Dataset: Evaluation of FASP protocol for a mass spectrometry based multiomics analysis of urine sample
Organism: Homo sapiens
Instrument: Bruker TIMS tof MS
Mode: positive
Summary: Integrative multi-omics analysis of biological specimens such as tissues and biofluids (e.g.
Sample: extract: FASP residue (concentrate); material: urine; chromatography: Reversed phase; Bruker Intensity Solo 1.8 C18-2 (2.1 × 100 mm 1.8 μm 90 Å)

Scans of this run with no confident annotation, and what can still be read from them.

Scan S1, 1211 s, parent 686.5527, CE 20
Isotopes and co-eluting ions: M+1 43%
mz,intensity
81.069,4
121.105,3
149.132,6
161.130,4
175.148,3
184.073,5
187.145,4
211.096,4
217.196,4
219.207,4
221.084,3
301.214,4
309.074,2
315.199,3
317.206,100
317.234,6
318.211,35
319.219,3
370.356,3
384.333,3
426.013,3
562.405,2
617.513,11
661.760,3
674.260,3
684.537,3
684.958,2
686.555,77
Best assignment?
Best ion formula, uncertain: C45H74NaO3+. What was isolated is the M+1 isotope of that ion.

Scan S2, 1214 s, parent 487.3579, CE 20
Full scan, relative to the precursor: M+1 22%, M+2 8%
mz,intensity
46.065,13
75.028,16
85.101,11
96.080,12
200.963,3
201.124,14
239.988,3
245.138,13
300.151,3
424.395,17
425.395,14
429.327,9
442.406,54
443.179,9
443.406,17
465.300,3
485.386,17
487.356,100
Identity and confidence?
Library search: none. No confident formula. Small ions: 96.080 C6H10N+, 85.101 C6H13+, 46.065 C2H8N+.

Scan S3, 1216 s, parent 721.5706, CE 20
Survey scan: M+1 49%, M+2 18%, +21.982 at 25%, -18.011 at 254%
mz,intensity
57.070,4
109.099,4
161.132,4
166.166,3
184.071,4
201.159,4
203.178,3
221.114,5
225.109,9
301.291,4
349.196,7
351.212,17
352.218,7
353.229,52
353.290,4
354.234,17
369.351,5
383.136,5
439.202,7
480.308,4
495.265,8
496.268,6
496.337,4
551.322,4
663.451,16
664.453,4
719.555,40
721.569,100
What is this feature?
Best ion formula, uncertain: C45H78NaO5+. Another ion of the same compound would help confirm this.

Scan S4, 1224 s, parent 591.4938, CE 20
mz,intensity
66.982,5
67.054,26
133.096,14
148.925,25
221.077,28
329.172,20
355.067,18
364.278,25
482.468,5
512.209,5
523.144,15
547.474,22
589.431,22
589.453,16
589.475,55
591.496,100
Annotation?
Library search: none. No confident formula. Small ions: 133.096 C5H13N2O2+, 67.054 C5H7+.

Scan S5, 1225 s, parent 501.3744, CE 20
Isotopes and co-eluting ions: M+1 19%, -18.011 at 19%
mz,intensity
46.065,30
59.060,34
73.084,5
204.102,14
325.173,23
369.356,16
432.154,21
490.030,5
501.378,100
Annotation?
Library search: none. No confident formula. Small ions: 59.060 C2H7N2+, 46.065 C2H8N+.

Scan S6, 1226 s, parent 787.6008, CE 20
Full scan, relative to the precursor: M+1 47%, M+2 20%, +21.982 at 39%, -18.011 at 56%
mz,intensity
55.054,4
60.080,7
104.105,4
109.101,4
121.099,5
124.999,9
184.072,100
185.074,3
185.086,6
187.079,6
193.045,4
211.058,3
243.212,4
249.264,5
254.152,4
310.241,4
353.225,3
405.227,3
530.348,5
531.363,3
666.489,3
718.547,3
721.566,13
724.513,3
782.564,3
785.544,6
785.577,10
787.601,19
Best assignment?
Ion formula C44H85NO8P+; adduct and structure open. Class: Glycerophospholipids. What was isolated is the M+1 isotope of that ion. Estimated probability 0.96.

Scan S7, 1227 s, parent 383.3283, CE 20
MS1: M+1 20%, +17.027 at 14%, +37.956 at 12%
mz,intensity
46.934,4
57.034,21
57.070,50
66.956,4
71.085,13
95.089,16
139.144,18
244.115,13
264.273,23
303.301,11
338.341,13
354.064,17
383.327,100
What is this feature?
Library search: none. No confident formula. Small ions: 71.085 C5H11+, 57.070 C4H9+.

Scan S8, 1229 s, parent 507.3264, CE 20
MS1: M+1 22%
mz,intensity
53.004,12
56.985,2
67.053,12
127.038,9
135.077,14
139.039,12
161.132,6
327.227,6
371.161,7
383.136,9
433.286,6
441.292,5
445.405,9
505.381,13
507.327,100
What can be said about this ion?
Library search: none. No confident formula. Small ions: 161.132 C12H17+, 139.039 C7H7O3+.
